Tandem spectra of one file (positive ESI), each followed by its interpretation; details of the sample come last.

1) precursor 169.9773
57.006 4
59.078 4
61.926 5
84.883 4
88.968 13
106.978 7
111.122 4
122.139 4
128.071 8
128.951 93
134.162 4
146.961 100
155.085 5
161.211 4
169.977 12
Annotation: Reads as inorganic or metal-containing ion. (p = 0.80). Eluted at 970 s.

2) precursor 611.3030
75.086 6
125.096 11 C8H13O+
151.818 7
189.111 12 C9H17O4+
197.078 37 C8H14NaO4+
211.094 75 C9H16NaO4+
213.112 19 C11H17O4+
227.128 37 C12H19O4+
248.073 6
252.967 7
299.185 7 C16H27O5+
313.987 7
327.925 8
362.080 8
400.318 6
423.198 100 C20H32NaO8+
437.214 40 C21H34NaO8+
469.494 7
503.464 7
510.021 7
611.299 36 C29H48NaO12+ (precursor)
Annotation: Tentative composition C29H48NaO12+. Eluted at 972 s.

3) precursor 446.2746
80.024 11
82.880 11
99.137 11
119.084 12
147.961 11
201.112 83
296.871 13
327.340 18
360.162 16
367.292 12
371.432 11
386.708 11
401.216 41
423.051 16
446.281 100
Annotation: Mass differences fit C2H7N to 401.216. By mass alone: 80.024 C3H2N3+. No confident formula. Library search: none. Eluted at 993 s.

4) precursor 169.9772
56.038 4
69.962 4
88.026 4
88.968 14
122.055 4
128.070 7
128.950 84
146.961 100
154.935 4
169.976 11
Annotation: Reads as inorganic or metal-containing ion. (p = 0.80). Eluted at 1002 s.

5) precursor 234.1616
55.054 5 C4H7+
57.069 3 C4H9+
69.069 10 C5H9+
71.048 2 C4H7O+
71.085 4 C5H11+
81.069 11 C6H9+
83.085 34 C6H11+
85.064 3 C5H9O+
86.060 7 C4H8NO+
86.095 3 C5H12N+
88.075 3 C4H10NO+
93.070 7 C7H9+
95.085 12 C7H11+
97.064 12 C6H9O+
97.101 33 C7H13+
100.075 17 C5H10NO+
102.090 3 C5H12NO+
107.085 13 C8H11+
109.101 6 C8H13+
111.080 13 C7H11O+
111.116 2 C8H15+
114.091 19 C6H12NO+
121.101 14 C9H13+
123.117 5 C9H15+
125.096 12 C8H13O+
128.107 11 C7H14NO+
135.116 5
137.131 3 C10H17+
139.111 5
139.147 3 C10H19+
142.123 5 C8H16NO+
156.174 5 C10H22N+
163.148 48
181.158 19
198.185 27 C12H24NO+
234.162 100 C12H25ClNO+ (precursor)
Annotation: Tentative composition C12H25ClNO+. (p = 0.79). Eluted at 1003 s.

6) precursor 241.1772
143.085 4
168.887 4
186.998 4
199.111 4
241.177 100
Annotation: The ion is C12H26NaO3+. This ion alone may not settle the call. Eluted at 1011 s.

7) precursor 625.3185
97.101 4 C7H13+
125.096 12 C8H13O+
143.106 4 C8H15O2+
171.102 4
189.112 20 C9H17O4+
193.082 3
211.094 100 C9H16NaO4+
227.128 42 C12H19O4+
249.108 8
415.232 7 C21H35O8+
437.214 97 C21H34NaO8+
625.318 26 C30H50NaO12+ (precursor)
Annotation: Tentative composition C30H50NaO12+. Eluted at 1015 s.

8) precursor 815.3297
195.062 34 C8H12NaO4+
213.073 10 C8H14NaO5+
281.099 100 C12H18NaO6+
299.110 21 C12H20NaO7+
367.136 78 C16H24NaO8+
385.146 18 C16H26NaO9+
453.173 34 C20H30NaO10+
471.184 12
539.208 12 C24H36NaO12+
557.218 5 C24H38NaO13+
Annotation: [M+Na]+ of C36H56O19, probably CC(O)CC(=O)OC(C)CC(=O)OC(C)CC(=O)OC(C)CC(=O)OC(C)CC(=O)OC(C)CC(=O)OC(C)CC(=O)OC(C)CC(=O)OC(C)CC(=O)O. Likely class: Carboxylic acids and derivatives. (p = 0.79). Eluted at 1018 s.
Ranked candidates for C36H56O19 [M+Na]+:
  CC(O)CC(=O)OC(C)CC(=O)OC(C)CC(=O)OC(C)CC(=O)OC(C)CC(=O)OC(C)CC(=O)OC(C)CC(=O)OC(C)CC(=O)OC(C)CC(=O)O (0.79)
  something else (0.21)

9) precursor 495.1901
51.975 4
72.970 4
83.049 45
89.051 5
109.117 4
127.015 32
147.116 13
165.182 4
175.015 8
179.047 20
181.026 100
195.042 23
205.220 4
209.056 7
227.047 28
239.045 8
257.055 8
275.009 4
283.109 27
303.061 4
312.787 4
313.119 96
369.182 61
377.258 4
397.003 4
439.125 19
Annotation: By mass alone: 147.116 C11H15+, 83.049 C5H7O+. No confident formula. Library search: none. Eluted at 1027 s.

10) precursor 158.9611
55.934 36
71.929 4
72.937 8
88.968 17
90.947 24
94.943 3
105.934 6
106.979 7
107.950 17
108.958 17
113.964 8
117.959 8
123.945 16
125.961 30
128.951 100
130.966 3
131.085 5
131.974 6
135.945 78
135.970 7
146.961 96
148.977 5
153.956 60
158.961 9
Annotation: Reads as inorganic or metal-containing ion. (p = 0.80). Eluted at 1038 s.

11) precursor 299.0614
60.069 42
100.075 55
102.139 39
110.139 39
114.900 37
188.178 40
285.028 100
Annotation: Tentative composition C12H16N2O3PS+. Eluted at 1043 s.

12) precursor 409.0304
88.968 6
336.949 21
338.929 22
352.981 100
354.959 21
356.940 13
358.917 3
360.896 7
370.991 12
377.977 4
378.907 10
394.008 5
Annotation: Reads as inorganic or metal-containing ion. (p = 0.80). Eluted at 1043 s.

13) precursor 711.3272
100.039 3
107.049 11 C7H7O+
130.050 4
133.065 4
135.080 100 C9H11O+
147.080 7 C10H11O+
156.065 9 C7H10NO3+
161.096 9 C11H13O+
173.096 33 C12H13O+
234.112 95 C13H16NO3+
246.113 5 C14H16NO3+
250.107 8 C13H16NO4+
290.138 18 C16H20NO4+
384.180 15 C22H26NO5+
483.214 6
Annotation: Tentative composition C41H47N2O9+. (p = 0.71). Eluted at 1054 s.

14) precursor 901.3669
195.062 29 C8H12NaO4+
213.074 10 C8H14NaO5+
281.099 100 C12H18NaO6+
299.110 18 C12H20NaO7+
367.136 83 C16H24NaO8+
385.147 15 C16H26NaO9+
453.173 34 C20H30NaO10+
471.183 9 C20H32NaO11+
539.208 17 C24H36NaO12+
557.220 4
625.243 4
Annotation: [M+Na]+ of C40H62O21, probably CC(O)CC(=O)OC(C)CC(=O)OC(C)CC(=O)OC(C)CC(=O)OC(C)CC(=O)OC(C)CC(=O)OC(C)CC(=O)OC(C)CC(=O)OC(C)CC(=O)OC(C)CC(=O)O. Likely class: Carboxylic acids and derivatives. (p = 0.76). Eluted at 1061 s.
Ranked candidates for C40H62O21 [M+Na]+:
  CC(O)CC(=O)OC(C)CC(=O)OC(C)CC(=O)OC(C)CC(=O)OC(C)CC(=O)OC(C)CC(=O)OC(C)CC(=O)OC(C)CC(=O)OC(C)CC(=O)OC(C)CC(=O)O (0.76)
  something else (0.24)

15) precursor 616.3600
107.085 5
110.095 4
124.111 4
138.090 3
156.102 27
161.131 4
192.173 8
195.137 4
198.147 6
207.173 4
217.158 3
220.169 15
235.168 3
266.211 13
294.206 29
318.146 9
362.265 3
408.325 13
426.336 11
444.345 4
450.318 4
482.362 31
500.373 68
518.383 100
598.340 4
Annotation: Mass differences fit H3PO4 to 518.383. By mass alone: 156.102 C8H14NO2+. No confident formula. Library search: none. Eluted at 1068 s.

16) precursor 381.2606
67.058 4
121.112 4
132.978 4
141.896 5
157.971 4
159.880 5
185.822 4
282.158 4
289.029 4
321.240 79 C18H34NaO3+
381.261 100 C20H38NaO5+ (precursor)
Annotation: Tentative composition C20H38NaO5+. (p = 0.53). Eluted at 1069 s.

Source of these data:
Source given for the study: environmental samples
MS platform: Q Exactive
Preparation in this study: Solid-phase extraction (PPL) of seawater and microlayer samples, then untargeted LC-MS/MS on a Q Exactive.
This injection: extract: solid-phase extraction (PPL); material: sea surface microlayer; setting: seaspray mesocosm
Title: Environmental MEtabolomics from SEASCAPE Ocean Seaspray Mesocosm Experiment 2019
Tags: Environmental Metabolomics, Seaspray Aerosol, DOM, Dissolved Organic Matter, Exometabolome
